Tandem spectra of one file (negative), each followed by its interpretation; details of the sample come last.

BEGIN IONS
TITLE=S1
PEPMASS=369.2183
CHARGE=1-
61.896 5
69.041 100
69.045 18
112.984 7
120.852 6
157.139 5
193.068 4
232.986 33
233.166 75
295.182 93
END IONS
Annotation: Ion formula probably C22H29N2O3-. This ion alone may not settle the call. RT 33.0 min. Collision energy 21.5.

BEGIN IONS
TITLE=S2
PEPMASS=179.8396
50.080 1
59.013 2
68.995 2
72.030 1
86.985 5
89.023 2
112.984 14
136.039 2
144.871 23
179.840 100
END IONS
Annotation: Likely inorganic or metal-containing ion. RT 33.1 min. Collision energy 21.5.

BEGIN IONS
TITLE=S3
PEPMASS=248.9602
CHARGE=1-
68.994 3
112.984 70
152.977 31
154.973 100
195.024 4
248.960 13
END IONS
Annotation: Likely inorganic or metal-containing ion. RT 33.0 min. Collision energy 21.5.

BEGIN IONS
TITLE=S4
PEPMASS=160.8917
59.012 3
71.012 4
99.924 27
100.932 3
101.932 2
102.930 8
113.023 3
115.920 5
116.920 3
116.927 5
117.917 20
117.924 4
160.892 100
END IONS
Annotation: Likely inorganic or metal-containing ion. The spectrum may be mixed. RT 33.1 min. Collision energy 21.5.

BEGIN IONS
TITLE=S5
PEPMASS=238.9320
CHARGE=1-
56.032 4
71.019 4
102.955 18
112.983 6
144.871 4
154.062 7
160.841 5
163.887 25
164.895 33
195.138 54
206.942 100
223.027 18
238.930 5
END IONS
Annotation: Likely inorganic or metal-containing ion. The spectrum may be mixed. RT 33.1 min. Collision energy 21.5.

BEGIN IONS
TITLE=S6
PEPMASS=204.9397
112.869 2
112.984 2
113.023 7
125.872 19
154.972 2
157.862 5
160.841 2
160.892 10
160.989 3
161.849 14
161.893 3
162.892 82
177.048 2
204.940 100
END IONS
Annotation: Likely inorganic or metal-containing ion. RT 33.0 min. Collision energy 21.5.

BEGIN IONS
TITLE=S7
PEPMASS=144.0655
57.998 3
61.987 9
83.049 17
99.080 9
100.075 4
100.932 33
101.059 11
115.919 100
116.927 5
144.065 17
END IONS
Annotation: Likely inorganic or metal-containing ion. RT 33.0 min. Collision energy 21.5.

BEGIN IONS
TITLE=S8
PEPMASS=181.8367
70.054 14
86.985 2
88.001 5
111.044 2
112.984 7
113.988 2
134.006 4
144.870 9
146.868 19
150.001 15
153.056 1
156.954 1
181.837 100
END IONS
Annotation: Likely inorganic or metal-containing ion. RT 33.1 min. Collision energy 21.5.

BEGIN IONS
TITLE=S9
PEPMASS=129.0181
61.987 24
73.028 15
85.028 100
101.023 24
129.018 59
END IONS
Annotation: Likely inorganic or metal-containing ion. A better scan would help confirm this. The spectrum may be mixed. RT 33.0 min. Collision energy 21.5.

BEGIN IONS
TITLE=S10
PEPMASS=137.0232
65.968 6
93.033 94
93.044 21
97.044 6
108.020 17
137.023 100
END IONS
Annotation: Neutral losses: CO2 to 93.033. No formula scored well. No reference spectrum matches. RT 33.0 min. Collision energy 21.5.

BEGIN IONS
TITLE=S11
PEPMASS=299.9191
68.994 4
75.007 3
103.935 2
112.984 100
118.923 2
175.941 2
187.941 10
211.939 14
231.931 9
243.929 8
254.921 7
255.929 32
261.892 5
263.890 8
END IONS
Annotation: Likely inorganic or metal-containing ion. RT 33.0 min. Collision energy 21.5.

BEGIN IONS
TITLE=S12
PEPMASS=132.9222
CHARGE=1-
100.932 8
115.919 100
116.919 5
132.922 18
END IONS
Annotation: Likely inorganic or metal-containing ion. A better scan would help confirm this. RT 33.0 min. Collision energy 21.5.

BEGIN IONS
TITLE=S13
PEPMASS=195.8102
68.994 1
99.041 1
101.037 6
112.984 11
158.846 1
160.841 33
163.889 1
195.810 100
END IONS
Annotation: Likely inorganic or metal-containing ion. RT 33.0 min. Collision energy 21.5.

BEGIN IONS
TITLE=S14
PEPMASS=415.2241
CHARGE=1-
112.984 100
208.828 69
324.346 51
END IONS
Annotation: Ion formula probably C23H31N2O5-. A better scan would help confirm this. Some main peaks are unassigned, so the spectrum may be mixed. RT 33.0 min. Collision energy 21.5.

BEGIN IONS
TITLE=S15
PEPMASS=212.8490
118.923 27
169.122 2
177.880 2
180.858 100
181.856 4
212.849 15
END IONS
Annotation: Likely inorganic or metal-containing ion. The spectrum may be mixed. RT 33.1 min. Collision energy 21.5.

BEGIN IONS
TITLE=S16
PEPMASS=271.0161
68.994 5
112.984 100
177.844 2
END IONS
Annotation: Likely inorganic or metal-containing ion. A better scan would help confirm this. RT 33.1 min. Collision energy 21.5.

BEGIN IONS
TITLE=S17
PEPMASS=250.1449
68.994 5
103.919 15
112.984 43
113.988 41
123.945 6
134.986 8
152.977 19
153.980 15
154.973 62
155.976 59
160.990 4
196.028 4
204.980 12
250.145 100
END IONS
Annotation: Likely inorganic or metal-containing ion. The spectrum may be mixed. RT 33.1 min. Collision energy 21.5.

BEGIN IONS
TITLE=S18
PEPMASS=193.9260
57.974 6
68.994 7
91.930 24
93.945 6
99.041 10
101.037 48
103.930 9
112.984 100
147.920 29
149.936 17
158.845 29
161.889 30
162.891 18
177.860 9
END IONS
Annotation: Likely inorganic or metal-containing ion. The spectrum may be mixed. RT 33.0 min. Collision energy 21.5.

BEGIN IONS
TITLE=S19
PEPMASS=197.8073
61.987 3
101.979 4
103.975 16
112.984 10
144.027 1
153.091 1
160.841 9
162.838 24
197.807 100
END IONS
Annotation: Likely inorganic or metal-containing ion. RT 33.1 min. Collision energy 21.5.

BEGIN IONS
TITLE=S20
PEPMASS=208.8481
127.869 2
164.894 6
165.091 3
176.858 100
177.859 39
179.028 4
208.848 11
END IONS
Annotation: Likely inorganic or metal-containing ion. RT 33.1 min. Collision energy 21.5.

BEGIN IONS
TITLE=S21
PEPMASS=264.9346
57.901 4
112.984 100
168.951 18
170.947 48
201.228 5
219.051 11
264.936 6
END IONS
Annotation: Likely inorganic or metal-containing ion. RT 33.1 min. Collision energy 21.5.

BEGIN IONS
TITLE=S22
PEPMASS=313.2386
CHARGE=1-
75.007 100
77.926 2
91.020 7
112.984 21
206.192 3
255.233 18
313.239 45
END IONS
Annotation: Ion C18H33O4-, likely [M-H]- of C18H34O4; structure open. Some main peaks are unassigned, so the spectrum may be mixed. RT 33.1 min. Collision energy 21.5.

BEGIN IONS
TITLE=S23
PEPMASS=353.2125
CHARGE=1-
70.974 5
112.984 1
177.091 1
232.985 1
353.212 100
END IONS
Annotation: Ion formula probably C23H29O3-. A better scan would help confirm this. RT 33.1 min. Collision energy 21.5.

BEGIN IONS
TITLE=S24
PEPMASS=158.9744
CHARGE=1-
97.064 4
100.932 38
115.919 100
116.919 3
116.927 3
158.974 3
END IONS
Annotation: Likely inorganic or metal-containing ion. RT 33.1 min. Collision energy 21.5.

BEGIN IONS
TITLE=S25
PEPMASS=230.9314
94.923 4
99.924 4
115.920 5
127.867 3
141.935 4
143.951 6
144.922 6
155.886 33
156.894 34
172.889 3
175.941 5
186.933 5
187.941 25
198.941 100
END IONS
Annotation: Likely inorganic or metal-containing ion. RT 33.1 min. Collision energy 21.5.

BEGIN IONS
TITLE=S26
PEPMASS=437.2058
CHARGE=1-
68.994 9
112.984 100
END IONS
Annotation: Ion formula probably C23H30N2NaO5-. This ion alone may not settle the call. RT 33.1 min. Collision energy 21.5.

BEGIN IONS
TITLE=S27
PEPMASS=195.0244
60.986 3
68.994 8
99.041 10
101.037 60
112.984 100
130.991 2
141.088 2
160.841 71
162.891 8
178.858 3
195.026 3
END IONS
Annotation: Likely inorganic or metal-containing ion. RT 33.1 min. Collision energy 21.5.

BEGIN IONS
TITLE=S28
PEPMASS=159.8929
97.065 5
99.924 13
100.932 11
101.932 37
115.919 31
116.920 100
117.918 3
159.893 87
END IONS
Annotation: Likely inorganic or metal-containing ion. The spectrum may be mixed. RT 33.0 min. Collision energy 21.5.

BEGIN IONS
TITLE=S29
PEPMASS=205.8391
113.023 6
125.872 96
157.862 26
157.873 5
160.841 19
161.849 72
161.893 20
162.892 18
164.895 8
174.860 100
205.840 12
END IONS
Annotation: Likely inorganic or metal-containing ion. RT 33.0 min. Collision energy 21.5.

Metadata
Species: Solanum lycopersicum
Acquired on: Thermo Q Exactive Plus Orbitrap
Method: C30 reversed phase, negative mode
Treatment: control (no waterlogging)
Material: roots
Extract: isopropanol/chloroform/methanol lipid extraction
Strain: Moneymaker
Run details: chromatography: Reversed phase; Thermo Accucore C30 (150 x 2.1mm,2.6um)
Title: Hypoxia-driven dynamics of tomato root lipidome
